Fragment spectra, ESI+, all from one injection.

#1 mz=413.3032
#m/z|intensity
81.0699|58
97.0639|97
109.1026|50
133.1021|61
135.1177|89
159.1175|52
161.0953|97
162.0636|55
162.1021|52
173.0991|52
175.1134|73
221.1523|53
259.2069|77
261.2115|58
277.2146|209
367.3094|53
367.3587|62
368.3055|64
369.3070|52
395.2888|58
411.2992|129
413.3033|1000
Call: The ion is C27H41O3+. This scan alone may not settle the call. Retention 8.8 min.

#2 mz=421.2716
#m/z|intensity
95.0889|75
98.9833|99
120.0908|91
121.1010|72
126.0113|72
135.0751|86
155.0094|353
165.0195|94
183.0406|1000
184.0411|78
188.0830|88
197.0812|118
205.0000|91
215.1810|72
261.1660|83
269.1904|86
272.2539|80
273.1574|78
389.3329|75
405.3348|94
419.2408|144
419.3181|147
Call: Best ion formula, uncertain: C21H42O6P+. Another ion of the same compound would help confirm this. Retention 8.8 min.

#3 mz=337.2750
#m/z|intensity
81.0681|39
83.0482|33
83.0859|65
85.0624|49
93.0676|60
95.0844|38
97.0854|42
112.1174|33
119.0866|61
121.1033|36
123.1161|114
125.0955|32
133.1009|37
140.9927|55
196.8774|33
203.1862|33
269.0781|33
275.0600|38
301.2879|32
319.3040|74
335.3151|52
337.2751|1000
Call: Best ion formula, uncertain: C21H37O3+. This scan alone may not settle the call. Retention 8.9 min.

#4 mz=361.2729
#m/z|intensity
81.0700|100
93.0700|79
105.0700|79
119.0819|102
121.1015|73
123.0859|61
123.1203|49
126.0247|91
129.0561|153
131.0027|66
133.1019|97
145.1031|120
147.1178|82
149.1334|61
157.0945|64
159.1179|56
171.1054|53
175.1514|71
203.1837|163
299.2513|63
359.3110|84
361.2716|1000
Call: Small ions: 133.1019 C10H13+, 121.1015 C9H13+, 119.0819 C4H11N2O2+, 105.0700 C8H9+, 93.0700 C7H9+, 81.0700 C6H9+. Retention 8.9 min.

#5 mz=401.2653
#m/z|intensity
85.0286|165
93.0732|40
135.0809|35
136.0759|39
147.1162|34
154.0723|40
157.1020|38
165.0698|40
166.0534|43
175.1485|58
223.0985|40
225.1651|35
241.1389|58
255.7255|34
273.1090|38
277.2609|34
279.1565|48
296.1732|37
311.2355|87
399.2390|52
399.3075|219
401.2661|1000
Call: Best ion formula, uncertain: C23H38NaO4+. This scan alone may not settle the call. Retention 8.9 min.

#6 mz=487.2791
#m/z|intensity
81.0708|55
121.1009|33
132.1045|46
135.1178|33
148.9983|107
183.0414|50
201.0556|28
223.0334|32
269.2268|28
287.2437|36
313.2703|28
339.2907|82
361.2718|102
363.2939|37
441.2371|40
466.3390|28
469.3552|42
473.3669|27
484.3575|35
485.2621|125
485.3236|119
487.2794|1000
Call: Best ion formula, uncertain: C23H45NaO7P+. Another ion of the same compound would help confirm this. Retention 9.1 min.

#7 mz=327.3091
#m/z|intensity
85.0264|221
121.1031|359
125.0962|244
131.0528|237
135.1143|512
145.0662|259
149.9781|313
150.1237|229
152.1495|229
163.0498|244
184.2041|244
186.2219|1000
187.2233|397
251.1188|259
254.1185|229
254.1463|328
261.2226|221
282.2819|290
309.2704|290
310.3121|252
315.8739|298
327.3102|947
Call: Small ions: 125.0962 C8H13O+. Retention 9.1 min.

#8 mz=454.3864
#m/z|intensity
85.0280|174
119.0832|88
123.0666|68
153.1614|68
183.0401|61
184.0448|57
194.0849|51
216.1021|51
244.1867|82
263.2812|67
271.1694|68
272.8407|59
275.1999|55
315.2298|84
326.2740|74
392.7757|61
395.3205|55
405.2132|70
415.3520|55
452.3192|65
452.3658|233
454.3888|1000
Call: Best ion formula, uncertain: C27H52NO4+. This scan alone may not settle the call. Retention 9.2 min.

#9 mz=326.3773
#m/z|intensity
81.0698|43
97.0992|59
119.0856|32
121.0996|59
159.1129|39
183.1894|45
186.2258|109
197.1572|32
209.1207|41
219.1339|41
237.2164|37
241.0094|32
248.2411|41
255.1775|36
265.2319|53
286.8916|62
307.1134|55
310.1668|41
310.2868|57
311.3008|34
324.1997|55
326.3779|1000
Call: Best ion formula, uncertain: C22H48N+. This scan alone may not settle the call. Retention 9.3 min.

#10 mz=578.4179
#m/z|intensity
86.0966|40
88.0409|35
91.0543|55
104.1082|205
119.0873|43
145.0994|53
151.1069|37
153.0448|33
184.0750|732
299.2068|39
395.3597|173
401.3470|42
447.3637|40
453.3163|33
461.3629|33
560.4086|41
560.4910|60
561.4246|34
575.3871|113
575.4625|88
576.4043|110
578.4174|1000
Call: Probably LPC 22:1, C30H60NO7P, as [M+H]+. Retention 9.5 min.
Peaks: 86.0966: C5H12N+; 91.0543: C7H7+; 184.0750: C12H10NO+; 461.3629: C29H49O4+; 560.4086: C30H59NO6P+ loss of H2O; 578.4174: C30H61NO7P+ (precursor)

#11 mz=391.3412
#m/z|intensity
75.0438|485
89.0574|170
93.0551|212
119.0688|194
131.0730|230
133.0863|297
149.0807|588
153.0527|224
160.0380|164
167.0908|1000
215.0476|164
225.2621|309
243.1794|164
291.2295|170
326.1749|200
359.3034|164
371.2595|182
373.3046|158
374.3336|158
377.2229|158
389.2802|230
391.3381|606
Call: Best ion formula, uncertain: C22H47O5+. Retention 9.5 min.

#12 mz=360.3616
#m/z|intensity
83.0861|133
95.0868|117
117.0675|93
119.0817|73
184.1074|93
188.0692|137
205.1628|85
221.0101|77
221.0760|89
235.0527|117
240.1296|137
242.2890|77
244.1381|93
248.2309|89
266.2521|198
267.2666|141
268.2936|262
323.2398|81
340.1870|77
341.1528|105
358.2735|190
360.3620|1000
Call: Best ion formula, uncertain: C25H46N+. Retention 9.5 min.

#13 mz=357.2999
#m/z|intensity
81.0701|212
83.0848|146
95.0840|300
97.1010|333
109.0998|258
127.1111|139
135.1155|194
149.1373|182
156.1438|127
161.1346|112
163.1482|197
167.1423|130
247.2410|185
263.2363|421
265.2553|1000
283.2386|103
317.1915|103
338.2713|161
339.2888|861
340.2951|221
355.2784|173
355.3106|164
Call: The ion is C21H41O4+. Retention 9.6 min.

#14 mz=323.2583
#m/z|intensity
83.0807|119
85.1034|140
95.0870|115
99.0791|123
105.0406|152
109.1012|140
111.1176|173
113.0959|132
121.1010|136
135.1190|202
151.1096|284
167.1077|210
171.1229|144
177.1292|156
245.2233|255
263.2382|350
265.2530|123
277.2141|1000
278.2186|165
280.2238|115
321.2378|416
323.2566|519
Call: Best ion formula, uncertain: C20H35O3+. Retention 9.7 min.

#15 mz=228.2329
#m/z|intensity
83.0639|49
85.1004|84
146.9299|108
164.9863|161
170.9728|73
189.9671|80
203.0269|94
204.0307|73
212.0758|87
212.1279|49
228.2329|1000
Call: Best ion formula, uncertain: C14H30NO+. This scan alone may not settle the call. Retention 9.8 min.

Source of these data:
Sample origin: Mus musculus
Instrument: maXis
Preparation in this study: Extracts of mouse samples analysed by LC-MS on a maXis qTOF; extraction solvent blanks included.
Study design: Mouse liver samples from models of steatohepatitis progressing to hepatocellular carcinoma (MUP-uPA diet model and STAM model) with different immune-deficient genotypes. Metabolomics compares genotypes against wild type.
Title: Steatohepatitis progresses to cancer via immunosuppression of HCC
Keywords: HCC, NAFLD, NASH
MassIVE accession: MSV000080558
